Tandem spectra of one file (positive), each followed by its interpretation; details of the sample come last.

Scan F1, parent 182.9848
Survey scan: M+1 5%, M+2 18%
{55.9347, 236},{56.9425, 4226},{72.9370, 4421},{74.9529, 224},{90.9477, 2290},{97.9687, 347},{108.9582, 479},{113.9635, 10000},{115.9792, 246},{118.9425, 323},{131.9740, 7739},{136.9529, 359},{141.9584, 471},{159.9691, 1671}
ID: Likely inorganic or metal-containing ion. (p = 0.80). RT = 0.5 min Collision energy 40.

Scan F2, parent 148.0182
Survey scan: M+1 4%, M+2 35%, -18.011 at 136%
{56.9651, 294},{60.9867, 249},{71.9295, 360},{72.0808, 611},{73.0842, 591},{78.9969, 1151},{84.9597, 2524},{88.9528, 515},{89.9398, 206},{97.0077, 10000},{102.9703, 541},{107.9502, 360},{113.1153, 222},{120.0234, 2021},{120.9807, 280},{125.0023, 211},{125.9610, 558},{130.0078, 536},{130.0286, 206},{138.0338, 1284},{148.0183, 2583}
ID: Mass differences fit CO to 120.0234. Formula: undetermined. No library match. RT = 0.6 min Collision energy 40.

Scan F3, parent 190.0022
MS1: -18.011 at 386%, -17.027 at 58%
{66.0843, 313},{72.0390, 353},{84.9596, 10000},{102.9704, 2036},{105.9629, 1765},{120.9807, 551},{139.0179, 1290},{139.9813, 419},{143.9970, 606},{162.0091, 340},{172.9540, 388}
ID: Likely inorganic or metal-containing ion. (p = 0.80). RT = 0.6 min Collision energy 40.

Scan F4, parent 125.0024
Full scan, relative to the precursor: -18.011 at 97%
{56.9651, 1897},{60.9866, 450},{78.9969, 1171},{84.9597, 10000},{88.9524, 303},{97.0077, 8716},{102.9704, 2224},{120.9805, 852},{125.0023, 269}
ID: Likely inorganic or metal-containing ion. (p = 0.80). RT = 0.6 min Collision energy 40.

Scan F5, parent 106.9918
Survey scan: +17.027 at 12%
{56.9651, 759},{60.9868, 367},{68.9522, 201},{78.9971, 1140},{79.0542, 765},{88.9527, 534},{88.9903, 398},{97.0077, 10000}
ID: Reads as aluminium adduct ion (AlCH4O4+). (p = 0.80). RT = 0.6 min Collision energy 40.

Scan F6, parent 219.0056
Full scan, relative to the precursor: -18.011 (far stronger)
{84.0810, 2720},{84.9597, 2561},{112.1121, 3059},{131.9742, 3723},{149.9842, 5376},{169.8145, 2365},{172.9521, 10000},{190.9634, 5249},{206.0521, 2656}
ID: Likely inorganic or metal-containing ion. (p = 0.80). RT = 0.6 min Collision energy 40.

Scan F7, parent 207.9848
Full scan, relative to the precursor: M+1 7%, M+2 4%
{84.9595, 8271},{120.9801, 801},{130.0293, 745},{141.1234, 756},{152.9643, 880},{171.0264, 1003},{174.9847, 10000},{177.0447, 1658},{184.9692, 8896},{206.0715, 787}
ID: Likely inorganic or metal-containing ion. A better scan would help confirm this. (p = 0.78). RT = 0.6 min Collision energy 40.

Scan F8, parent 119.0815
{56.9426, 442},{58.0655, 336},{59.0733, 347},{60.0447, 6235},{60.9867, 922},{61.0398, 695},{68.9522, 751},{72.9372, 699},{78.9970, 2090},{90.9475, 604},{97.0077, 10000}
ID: Ion formula C4H11N2O2+; adduct and structure open. Much of the strong signal is not assigned to this ion. The spectrum may be mixed. RT = 0.6 min Collision energy 40.

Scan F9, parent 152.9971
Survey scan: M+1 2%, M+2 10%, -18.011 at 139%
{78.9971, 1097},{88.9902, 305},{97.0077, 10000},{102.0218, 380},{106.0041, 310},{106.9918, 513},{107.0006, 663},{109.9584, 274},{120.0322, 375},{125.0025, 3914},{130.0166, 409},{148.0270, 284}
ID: Likely metal adduct ion. (p = 0.77). RT = 0.6 min Collision energy 40.

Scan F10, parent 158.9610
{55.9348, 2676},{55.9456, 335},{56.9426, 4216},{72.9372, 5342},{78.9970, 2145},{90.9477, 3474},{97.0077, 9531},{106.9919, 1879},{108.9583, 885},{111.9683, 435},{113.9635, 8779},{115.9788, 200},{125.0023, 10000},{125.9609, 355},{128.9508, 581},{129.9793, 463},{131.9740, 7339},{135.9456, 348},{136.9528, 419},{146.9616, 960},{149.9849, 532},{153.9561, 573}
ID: Likely inorganic or metal-containing ion. (p = 0.80). RT = 0.6 min Collision energy 40.

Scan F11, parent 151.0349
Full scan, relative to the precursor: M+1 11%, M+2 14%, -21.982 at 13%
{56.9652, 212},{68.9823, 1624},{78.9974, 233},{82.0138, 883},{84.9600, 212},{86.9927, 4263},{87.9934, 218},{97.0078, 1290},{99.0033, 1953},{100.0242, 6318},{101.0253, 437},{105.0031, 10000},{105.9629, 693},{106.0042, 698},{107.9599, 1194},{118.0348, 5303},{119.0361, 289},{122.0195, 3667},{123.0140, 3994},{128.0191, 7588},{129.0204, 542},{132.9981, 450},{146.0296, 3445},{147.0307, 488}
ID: Reads as magnesium adduct ion (MgC5H7N2O2+). (p = 0.72). RT = 0.6 min Collision energy 40.

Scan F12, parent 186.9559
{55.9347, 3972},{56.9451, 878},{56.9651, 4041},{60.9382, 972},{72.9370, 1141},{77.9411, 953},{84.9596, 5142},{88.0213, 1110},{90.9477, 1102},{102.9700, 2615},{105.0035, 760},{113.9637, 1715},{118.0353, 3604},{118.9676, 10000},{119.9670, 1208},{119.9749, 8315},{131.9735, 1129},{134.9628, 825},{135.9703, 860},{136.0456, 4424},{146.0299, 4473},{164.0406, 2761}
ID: Likely inorganic or metal-containing ion. (p = 0.65) The spectrum may be mixed. RT = 0.6 min Collision energy 40.

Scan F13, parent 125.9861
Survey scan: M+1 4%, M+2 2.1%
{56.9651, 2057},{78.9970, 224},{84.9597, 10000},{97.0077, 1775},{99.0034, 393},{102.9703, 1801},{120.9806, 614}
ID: Likely inorganic or metal-containing ion. (p = 0.80). RT = 0.6 min Collision energy 40.

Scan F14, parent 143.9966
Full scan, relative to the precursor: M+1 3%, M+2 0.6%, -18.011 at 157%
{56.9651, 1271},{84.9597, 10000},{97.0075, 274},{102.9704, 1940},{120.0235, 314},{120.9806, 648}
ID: Reads as calcium adduct ion (CaC4H5N2Na+). (p = 0.80). RT = 0.6 min Collision energy 40.

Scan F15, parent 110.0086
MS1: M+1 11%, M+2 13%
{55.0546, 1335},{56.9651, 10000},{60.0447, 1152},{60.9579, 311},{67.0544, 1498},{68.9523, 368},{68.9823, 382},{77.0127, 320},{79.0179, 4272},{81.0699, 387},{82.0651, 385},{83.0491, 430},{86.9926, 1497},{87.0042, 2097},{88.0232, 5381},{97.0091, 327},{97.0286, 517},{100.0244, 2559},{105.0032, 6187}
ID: Reads as magnesium adduct ion (MgC3H4NO2+). (p = 0.71). RT = 0.6 min Collision energy 40.

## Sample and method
Species: Canis lupus familiaris
Acquired on: Thermo Q Exactive Orbitrap
Sample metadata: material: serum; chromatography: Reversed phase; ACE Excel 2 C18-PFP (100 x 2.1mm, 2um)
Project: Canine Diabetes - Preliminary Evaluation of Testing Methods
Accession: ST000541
